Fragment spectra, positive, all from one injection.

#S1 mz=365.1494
strong (>30%): 174.0553 [C10H8NO2+] 174.0919 [C11H12NO+] 186.0918 [C12H12NO+] 190.0326 204.1022 [C12H14NO2+] 228.1021 [C14H14NO2+] 349.0648 351.0806
medium (5-30%): 120.0446 [C7H6NO+] 146.0272 146.0601 [C9H8NO+] 162.0555 [C9H8NO2+] 172.0428 175.0590 175.0949 178.0322 179.0392 186.0555 [C11H8NO2+] 187.0952 192.1025 [C11H14NO2+] 205.1060 214.0871 [C13H12NO2+] 229.1057 230.0282 329.1292 [C21H17N2O2+ loss of 2 H2O] 347.1410 350.0674
weak (<5%): 193.1060
Identity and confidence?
C21H21N2O4+; most likely C21H20N2O4 as [M+H]+. No structure assigned. Retention time: 1129 s.

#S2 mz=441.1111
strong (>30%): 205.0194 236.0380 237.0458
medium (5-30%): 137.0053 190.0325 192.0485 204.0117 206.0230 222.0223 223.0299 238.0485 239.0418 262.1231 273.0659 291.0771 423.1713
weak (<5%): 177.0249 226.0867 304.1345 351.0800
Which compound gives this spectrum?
Formula candidates: C22H21N2O6S+ (score 0.66, explains 92%). Top candidate: [M+H]+ of C22H20N2O6S. Under C22H21N2O6S+: fragment formulas: 351.0800 C19H15N2O3S+, 304.1345 C20H18NO2+, 291.0771 C17H11N2O3+, 273.0659 C17H9N2O2+, 262.1231 C18H16NO+, 236.0380 C11H10NO3S+, 226.0867 C14H12NO2+, 222.0223 C10H8NO3S+, 204.0117 C10H6NO2S+, 192.0485 C10H10NOS+, 137.0053 C7H5OS+. Retention time: 1172 s.

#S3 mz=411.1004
strong (>30%): 207.0351 [C10H9NO2S+•] 351.0803 [C19H15N2O3S+ loss of C2H4O2]
medium (5-30%): 174.0555 [C10H8NO2+] 178.0323 [C9H8NOS+] 179.0383 190.0324 206.0274 [C10H8NO2S+] 208.0402 307.0538 [C17H11N2O2S+] 333.0691 [C19H13N2O2S+ loss of C2H6O3] 334.0764 335.0848 [C19H15N2O2S+ loss of C2H4O3] 337.0649 [C18H13N2O3S+ loss of C3H6O2] 352.0840
weak (<5%): 191.0399 192.0481 [C10H10NOS+] 209.0314 243.0350 411.1017 [precursor]
What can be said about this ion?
Best ion formula, uncertain: C21H19N2O5S+. Retention time: 1138 s.

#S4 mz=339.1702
strong (>30%): 293.1653 [C19H21N2O+ loss of CH2O2]
medium (5-30%): 211.0875 [C13H11N2O+] 223.0868 [C14H11N2O+] 237.1030 [C15H13N2O+] 294.1685 321.1602 [C20H21N2O2+ loss of H2O] 339.1710 [precursor]
weak (<5%): 206.0271
What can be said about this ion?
C20H23N2O3+; most likely C20H22N2O3 as [M+H]+. No structure assigned. Retention time: 1108 s.

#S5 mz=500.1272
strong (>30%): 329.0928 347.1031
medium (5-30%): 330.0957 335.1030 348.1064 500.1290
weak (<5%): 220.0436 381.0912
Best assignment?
Formula candidates: C27H22N3O5S+ (score 0.29, explains 94%). Retention time: 1108 s.

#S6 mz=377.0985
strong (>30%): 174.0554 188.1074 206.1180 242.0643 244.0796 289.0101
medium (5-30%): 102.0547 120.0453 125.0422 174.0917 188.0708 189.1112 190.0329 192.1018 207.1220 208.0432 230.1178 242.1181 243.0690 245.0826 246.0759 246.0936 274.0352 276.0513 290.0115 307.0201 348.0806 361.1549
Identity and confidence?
Formula candidates: C18H21N2O3S2+ (score 0.38, explains 81%). Fragments with one fitting formula: 102.0547 C4H8NO2+. Retention time: 1169 s.

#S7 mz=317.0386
strong (>30%): 189.0480 [C10H9N2S+] 190.0321 200.0331 [C9H12OS2+•] 207.0581 [C10H11N2OS+] 289.0974
medium (5-30%): 102.0544 [C4H8NO2+] 120.0434 132.0460 146.0272 [C5H8NO2S+] 174.0553 178.0319 [C9H8NOS+] 191.0391 202.0475 204.0667 205.0438 [C10H9N2OS+] 206.0295 214.0833 [C11H13NNaO2+] 214.9169 222.0211 256.2665 258.0961 259.1420 264.0149 [C12H10NO2S2+ loss of CH4NNa] 289.0086 [C11H10N2NaO2S2+ loss of C2H4] 297.2037 298.2173 307.0734 309.0670
What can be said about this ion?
C13H14N2NaO2S2+; most likely C13H14N2O2S2 as [M+Na]+. No structure assigned. This ion alone may not settle the call. Retention time: 1082 s.

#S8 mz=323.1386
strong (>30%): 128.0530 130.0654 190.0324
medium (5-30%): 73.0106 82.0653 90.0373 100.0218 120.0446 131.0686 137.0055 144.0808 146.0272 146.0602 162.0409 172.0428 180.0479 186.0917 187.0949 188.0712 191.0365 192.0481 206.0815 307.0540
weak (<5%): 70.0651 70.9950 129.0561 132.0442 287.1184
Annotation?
Fragments with one fitting formula: 162.0409 C6H4N5O+, 144.0808 C10H10N+, 130.0654 C9H8N+, 82.0653 C5H8N+. Often a marker: 130.0654 (indole methylene); isomers are possible. Retention time: 1126 s.

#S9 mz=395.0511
strong (>30%): 190.0324 214.0325 [C12H8NOS+] 321.0696 [C18H13N2O2S+ loss of C2H2OS] 333.0697 [C19H13N2O2S+ loss of CH2OS] 351.0803 [C19H15N2O3S+ loss of CS] 361.0646 [C20H13N2O3S+ loss of H2S]
medium (5-30%): 120.0449 [C7H6NO+] 178.0325 [C9H8NOS+] 191.0388 192.0477 [C10H10NOS+] 197.0710 [C12H9N2O+] 200.0710 [C12H10NO2+] 202.0324 [C11H8NOS+] 204.0480 [C11H10NOS+] 215.0360 218.0809 232.0439 [C12H10NO2S+] 242.0272 [C13H8NO2S+] 248.0202 [C12H10NOS2+] 250.0536 260.0380 [C13H10NO3S+] 289.0097 [C13H9N2O2S2+] 305.0738 [C18H13N2OS+ loss of C2H2O2S] 322.0741 323.0841 [C18H15N2O2S+ loss of C2OS] 334.0732 352.0843 379.0753
What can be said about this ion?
C20H15N2O3S2+; most likely C20H14N2O3S2 as [M+H]+. No structure assigned. Retention time: 1089 s.

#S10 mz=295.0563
strong (>30%): 130.0322 [C5H8NOS+] 142.0322 [C6H8NOS+]
medium (5-30%): 88.0216 [C3H6NS+] 100.0216 [C4H6NS+] 114.0373 [C5H8NS+] 131.0355 175.0868 [C10H11N2O+] 176.0202 [C6H10NOS2+] 178.0323 [C9H8NOS+] 180.0479 [C9H10NOS+] 190.0325 221.0747 [C11H13N2OS+ loss of C2H2OS] 249.0695 [C12H13N2O2S+ loss of CH2S] 295.0573 [precursor]
weak (<5%): 70.0651 [C4H8N+] 143.0355
What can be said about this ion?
C13H15N2O2S2+; most likely C13H14N2O2S2 as [M+H]+. No structure assigned. Retention time: 1080 s.
Possible structures for C13H14N2O2S2 [M+H]+ (probability): CN1C(=O)CSC1C1CSC(c2ccccc2O)=N1 (in silico): 0.19 | something else: 0.81

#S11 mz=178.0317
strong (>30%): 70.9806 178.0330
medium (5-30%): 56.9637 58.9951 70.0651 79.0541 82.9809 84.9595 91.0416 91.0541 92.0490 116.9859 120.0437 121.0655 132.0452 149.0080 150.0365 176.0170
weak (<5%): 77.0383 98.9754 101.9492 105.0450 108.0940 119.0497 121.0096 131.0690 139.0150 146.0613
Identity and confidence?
Best ion formula, uncertain: C9H8NOS+. A better scan would help confirm this. Retention time: 1136 s.

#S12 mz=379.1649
strong (>30%): 174.0554 [C10H8NO2+] 174.0914 [C11H12NO+] 188.0710 [C11H10NO2+] 188.1071 [C12H14NO+] 206.1181 [C12H16NO2+] 218.0818 [C12H12NO3+] 289.0102
medium (5-30%): 146.0600 [C9H8NO+] 175.0948 186.0552 [C11H8NO2+] 187.0629 [C11H9NO2+•] 189.0748 189.1110 190.0318 190.0869 [C11H12NO2+] 192.1022 [C11H14NO2+] 200.1069 [C13H14NO+] 207.1211 234.0046 240.1381 [C16H18NO+] 242.0649 242.1182 [C15H16NO2+] 243.1212 244.0795 270.1861 348.0808 351.0803 361.1545 [C22H21N2O3+ loss of H2O]
Annotation?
C22H23N2O4+; most likely C22H22N2O4 as [M+H]+. No structure assigned. Retention time: 1163 s.

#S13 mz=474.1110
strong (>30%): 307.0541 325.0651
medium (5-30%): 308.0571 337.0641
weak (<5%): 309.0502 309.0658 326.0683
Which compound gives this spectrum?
Formula candidates: C25H20N3O5S+ (score 0.23, explains 94%). Retention time: 1096 s.

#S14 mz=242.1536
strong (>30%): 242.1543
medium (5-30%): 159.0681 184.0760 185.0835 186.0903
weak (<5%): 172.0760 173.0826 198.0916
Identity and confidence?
Formula candidates: C16H20NO+ (score 0.96, explains 77%). Top candidate: [M+H]+ of C16H19NO. Under C16H20NO+: assigned ions: 198.0916 C13H12NO+, 184.0760 C12H10NO+, 172.0760 C11H10NO+. Retention time: 1133 s.

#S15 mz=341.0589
strong (>30%): 190.0325
medium (5-30%): 120.0446 [C7H6NO+] 178.0326 [C9H8NOS+] 206.0270 [C10H8NO2S+] 222.0227 [C10H8NO3S+] 293.0923 [C17H13N2O3+ loss of OS] 293.1652 294.1682 309.0704 323.0487 [C17H11N2O3S+ loss of H2O]
weak (<5%): 339.1714
Best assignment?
Best ion formula, uncertain: C17H13N2O4S+. This ion alone may not settle the call. Retention time: 1106 s.

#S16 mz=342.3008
strong (>30%): 282.2796 [C18H36NO+ loss of C2H4O2]
medium (5-30%): 190.0321 206.0272 283.2830 293.1655 294.1694
weak (<5%): 205.0433 342.3010 [precursor]
Which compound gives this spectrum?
Best ion formula, uncertain: C20H40NO3+. Retention time: 1115 s.

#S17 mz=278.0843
strong (>30%): 190.0325 191.0403 [C10H9NOS+•] 204.0480 [C11H10NOS+ loss of C3H6O2] 218.0275 [C11H8NO2S+ loss of C3H8O] 232.0796 [C13H14NOS+ loss of CH2O2] 260.0743 [C14H14NO2S+ loss of H2O] 278.0850 [precursor]
medium (5-30%): 99.9873 120.0445 [C7H6NO+] 192.0464 205.0513 218.0641 [C12H12NOS+ loss of C2H4O2] 219.0305 220.0431 [C11H10NO2S+ loss of C3H6O] 233.0825 242.0635 [C14H12NOS+ loss of 2 H2O] 261.0771
weak (<5%): 258.1487
Annotation?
C14H16NO3S+; most likely C14H15NO3S as [M+H]+. No structure assigned. Retention time: 1153 s.

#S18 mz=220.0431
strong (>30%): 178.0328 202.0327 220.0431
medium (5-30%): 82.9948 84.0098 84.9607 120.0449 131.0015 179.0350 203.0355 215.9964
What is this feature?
Formula candidates: C11H10NO2S+ (score 0.27, explains 43%). Neutral losses: H2O to 202.0327, C2H2O to 178.0328. Retention time: 1109 s.

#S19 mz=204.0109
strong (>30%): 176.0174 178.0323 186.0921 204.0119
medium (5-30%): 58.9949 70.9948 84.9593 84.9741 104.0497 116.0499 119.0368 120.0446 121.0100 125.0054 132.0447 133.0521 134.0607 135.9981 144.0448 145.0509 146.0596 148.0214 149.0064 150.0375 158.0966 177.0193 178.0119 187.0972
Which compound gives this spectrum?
Ion formula C10H6NO2S+; adduct and structure open. May be an in-source fragment. Some main peaks are unassigned, so the spectrum may be mixed. Retention time: 1143 s.

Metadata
Sample origin: Pseudomonas aeruginosa
Instrument: maXis
Preparation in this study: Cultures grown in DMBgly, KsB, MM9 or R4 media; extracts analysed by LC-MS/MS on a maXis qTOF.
Run details: medium: DMBgly; strain: TUEPA
Project: Dataset Creation from GNPS Molcular Networking - Pseudomonas, streptomycetes, and Nocardia spp.
MassIVE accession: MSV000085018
